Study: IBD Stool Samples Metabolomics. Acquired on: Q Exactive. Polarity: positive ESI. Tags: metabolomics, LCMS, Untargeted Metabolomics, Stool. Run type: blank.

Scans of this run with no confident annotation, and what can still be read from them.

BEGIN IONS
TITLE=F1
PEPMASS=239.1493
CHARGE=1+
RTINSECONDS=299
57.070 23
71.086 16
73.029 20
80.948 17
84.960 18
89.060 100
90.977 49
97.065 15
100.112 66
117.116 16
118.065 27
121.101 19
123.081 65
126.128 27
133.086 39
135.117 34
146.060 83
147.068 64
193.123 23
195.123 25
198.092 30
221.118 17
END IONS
[M+H]+ of C10H22O6; best candidate, uncertain: pentaethylene glycol, OCCOCCOCCOCCOCCO.

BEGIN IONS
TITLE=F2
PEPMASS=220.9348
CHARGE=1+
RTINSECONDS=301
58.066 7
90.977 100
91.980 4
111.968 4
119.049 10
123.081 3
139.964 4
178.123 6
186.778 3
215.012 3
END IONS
Likely inorganic or metal-containing ion. A better scan would help confirm this. (p = 0.78)

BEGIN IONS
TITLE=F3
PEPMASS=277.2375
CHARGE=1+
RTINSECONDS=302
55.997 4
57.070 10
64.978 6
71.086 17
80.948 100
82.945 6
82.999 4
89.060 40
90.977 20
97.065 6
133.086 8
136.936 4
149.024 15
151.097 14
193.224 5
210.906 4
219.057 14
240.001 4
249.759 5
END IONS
Composition C15H33O4+; not identified further. Some main peaks are unassigned, so the spectrum may be mixed.

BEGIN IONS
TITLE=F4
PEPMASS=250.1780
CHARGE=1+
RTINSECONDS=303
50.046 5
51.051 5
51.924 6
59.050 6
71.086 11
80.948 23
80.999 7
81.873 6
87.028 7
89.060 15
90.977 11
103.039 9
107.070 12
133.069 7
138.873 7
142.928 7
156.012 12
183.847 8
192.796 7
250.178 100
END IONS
Composition C13H25NNaO2+; not identified further. Another ion of the same compound would help confirm this.

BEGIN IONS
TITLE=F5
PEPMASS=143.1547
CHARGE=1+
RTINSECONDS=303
58.066 5 C3H8N+ loss of C5H11N
60.045 4
62.929 8
72.081 46 C4H10N+ loss of C4H9N
79.018 13
84.960 30
85.076 6 C4H9N2+ loss of C4H10
86.097 8 C5H12N+ loss of C3H7N
88.023 9
98.096 17 C6H12N+ loss of C2H7N
100.112 100 C6H14N+ loss of C2H5N
101.116 5
102.970 6
103.956 16
113.107 5 C6H13N2+ loss of C2H6
114.115 89
115.119 8
115.123 5 C6H15N2+ loss of C2H4
116.972 6
120.024 5
121.966 74
143.155 24 C8H19N2+ precursor
END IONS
Likely formula C8H18N2 ([M+H]+, ion C8H19N2+). (p = 0.80)

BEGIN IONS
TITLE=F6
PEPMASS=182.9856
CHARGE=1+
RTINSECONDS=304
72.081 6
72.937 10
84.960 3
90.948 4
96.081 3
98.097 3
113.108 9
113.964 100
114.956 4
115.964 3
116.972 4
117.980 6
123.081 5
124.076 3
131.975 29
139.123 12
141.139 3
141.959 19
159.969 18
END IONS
Likely inorganic or metal-containing ion. (p = 0.80)

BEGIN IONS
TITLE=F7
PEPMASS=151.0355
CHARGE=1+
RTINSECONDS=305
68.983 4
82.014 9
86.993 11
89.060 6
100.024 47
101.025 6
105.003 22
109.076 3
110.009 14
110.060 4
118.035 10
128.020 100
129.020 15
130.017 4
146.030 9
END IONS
Probably not a sample metabolite as such: magnesium adduct ion, MgC5H7N2O2+. (p = 0.79)

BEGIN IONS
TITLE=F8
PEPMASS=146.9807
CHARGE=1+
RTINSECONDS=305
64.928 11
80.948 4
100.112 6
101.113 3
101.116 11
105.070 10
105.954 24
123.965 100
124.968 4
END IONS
Likely inorganic or metal-containing ion. (p = 0.80)

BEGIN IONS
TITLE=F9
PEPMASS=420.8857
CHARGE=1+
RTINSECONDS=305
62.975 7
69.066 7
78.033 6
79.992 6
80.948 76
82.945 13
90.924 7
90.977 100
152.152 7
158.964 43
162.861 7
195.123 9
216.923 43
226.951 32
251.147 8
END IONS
Likely inorganic or metal-containing ion. (p = 0.80)

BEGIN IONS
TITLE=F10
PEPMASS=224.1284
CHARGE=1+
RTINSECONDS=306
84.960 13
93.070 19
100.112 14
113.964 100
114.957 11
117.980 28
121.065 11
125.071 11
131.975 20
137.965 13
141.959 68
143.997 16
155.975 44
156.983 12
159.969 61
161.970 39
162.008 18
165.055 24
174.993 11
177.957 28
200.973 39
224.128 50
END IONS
Ion formula probably C12H18NO3+. The call may need more than this one scan. Some main peaks are unassigned, so the spectrum may be mixed.

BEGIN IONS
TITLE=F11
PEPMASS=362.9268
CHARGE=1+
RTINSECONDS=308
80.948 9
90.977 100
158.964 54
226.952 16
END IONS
Probably not a sample metabolite as such: salt cluster ion, C5H5O10Na6+. (p = 0.94)

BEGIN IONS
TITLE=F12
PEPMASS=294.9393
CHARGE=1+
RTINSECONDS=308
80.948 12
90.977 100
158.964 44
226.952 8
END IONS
Likely inorganic or metal-containing ion. (p = 0.80)

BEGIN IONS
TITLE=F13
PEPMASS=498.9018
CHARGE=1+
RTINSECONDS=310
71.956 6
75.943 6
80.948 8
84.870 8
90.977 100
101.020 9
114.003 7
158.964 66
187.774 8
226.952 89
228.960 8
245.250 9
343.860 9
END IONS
Probably not a sample metabolite as such: salt cluster ion, C7H3O10F6Na6+. (p = 0.96)

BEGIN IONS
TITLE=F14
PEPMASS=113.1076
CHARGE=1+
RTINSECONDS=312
55.055 6 C4H7+ loss of C2H6N2
56.050 6 C3H6N+ loss of C3H7N
58.066 16 C3H8N+ loss of C3H5N
68.050 10 C4H6N+ loss of C2H7N
69.045 5 C3H5N2+ loss of C3H8
69.070 7 C5H9+ loss of CH4N2
70.066 75 C4H8N+ loss of C2H5N
71.029 100
71.069 5
72.081 59 C4H10N+ loss of C2H3N
72.937 5
79.055 12
80.035 24
85.076 9 C4H9N2+ loss of C2H4
86.060 12
90.948 7
94.065 4
95.061 6
96.045 5
96.081 95 C6H10N+ loss of NH3
100.024 8
113.108 47 C6H13N2+ precursor
END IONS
Composition C6H13N2+; not identified further. (p = 1.00)

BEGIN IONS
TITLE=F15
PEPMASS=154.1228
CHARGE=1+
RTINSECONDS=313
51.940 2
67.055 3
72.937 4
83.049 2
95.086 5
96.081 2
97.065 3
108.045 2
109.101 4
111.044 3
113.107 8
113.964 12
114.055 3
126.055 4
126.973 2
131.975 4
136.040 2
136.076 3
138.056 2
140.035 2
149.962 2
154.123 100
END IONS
Composition C9H16NO+; not identified further. A better scan would help confirm this.

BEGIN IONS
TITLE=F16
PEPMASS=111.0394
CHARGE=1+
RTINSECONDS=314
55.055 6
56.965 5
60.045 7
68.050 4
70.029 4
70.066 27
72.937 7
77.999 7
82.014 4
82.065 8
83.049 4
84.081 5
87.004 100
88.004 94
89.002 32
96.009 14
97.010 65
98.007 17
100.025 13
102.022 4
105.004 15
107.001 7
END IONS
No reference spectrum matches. No confident formula. Small ions: 60.045 C2H6NO+.

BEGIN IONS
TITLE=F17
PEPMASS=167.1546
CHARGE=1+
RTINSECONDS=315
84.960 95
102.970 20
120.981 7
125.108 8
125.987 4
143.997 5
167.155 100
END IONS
Ion formula probably C10H19N2+. The call may need more than this one scan. Some main peaks are unassigned, so the spectrum may be mixed.

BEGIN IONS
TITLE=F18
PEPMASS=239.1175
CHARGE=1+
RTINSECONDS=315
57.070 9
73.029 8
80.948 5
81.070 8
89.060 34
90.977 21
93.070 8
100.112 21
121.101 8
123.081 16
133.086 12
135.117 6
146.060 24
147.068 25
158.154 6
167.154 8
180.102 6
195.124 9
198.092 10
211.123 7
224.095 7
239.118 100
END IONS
Ion formula probably C15H15N2O+. A better scan would help confirm this.

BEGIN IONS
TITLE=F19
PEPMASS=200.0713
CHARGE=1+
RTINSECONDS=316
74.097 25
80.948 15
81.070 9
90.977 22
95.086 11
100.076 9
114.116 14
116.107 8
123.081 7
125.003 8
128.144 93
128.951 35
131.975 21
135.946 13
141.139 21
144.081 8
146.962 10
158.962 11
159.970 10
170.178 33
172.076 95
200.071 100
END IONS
Ion formula probably C12H10NO2+. The call may need more than this one scan. Some main peaks are unassigned, so the spectrum may be mixed.

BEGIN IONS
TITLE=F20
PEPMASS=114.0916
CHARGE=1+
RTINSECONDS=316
55.055 10 C4H7+ loss of C2H5NO
58.066 18 C3H8N+ loss of C3H4O
69.070 6 C5H9+ loss of CH3NO
70.065 32 C4H8N+ loss of C2H4O
71.029 39
72.028 5
72.081 100 C4H10N+ loss of C2H2O
74.097 6
79.054 5 C6H7+ loss of H2O + NH3
80.035 11
86.060 5 C4H8NO+ loss of C2H4
86.084 6
96.081 31 C6H10N+ loss of H2O
97.065 4
98.097 18
100.024 4
114.092 86 C6H12NO+ precursor
END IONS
Likely formula C6H11NO ([M+H]+, ion C6H12NO+). (p = 0.87).
Chance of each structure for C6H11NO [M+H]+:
- 3-iminohexan-2-one, CCCC(=N)C(C)=O (0.08)
- 2-Acetylpyrrolidine, CC(=O)C1CCCN1 (0.05)
- 5-iminohexan-2-one, CC(=N)CCC(C)=O (0.03)
- not listed (0.84)

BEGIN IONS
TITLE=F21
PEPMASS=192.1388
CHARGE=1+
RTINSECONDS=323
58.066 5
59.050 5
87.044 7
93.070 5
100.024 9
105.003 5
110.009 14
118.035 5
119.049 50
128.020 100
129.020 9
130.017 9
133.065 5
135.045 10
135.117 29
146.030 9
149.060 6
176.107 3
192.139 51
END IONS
Ion formula probably C12H18NO+.

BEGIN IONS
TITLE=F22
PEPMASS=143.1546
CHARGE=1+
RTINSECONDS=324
55.055 3
58.066 3
62.929 12
72.081 39 C4H10N+ loss of C4H9N
79.018 14
81.070 3
84.960 21
85.065 4
85.076 5 C4H9N2+ loss of C4H10
86.097 6 C5H12N+ loss of C3H7N
88.023 7
98.097 16 C6H12N+ loss of C2H7N
100.112 100 C6H14N+ loss of C2H5N
101.116 5
102.970 4
103.956 18
114.115 61
115.119 3
116.972 8
121.966 86
143.155 16 C8H19N2+ precursor
END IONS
Likely formula C8H18N2 ([M+H]+, ion C8H19N2+). (p = 0.80)
